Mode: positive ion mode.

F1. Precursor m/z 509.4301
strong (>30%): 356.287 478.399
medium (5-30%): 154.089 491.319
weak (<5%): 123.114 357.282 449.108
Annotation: Ion formula probably C30H57N2O4+. A better scan would help confirm this. Elutes at 225 s.

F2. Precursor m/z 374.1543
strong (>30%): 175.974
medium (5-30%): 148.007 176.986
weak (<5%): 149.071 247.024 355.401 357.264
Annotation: Ion formula probably C19H23ClN5O+. What was isolated is the M+2 isotope of that ion. Elutes at 226 s.

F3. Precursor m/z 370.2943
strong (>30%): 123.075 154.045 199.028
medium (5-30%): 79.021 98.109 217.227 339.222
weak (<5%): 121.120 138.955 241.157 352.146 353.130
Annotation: Ion formula probably C21H40NO4+. A better scan would help confirm this. Much of the strong signal is not assigned to this ion. Elutes at 229 s.

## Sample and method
Mass spectrometer: LTQ Velos ETD
Sample: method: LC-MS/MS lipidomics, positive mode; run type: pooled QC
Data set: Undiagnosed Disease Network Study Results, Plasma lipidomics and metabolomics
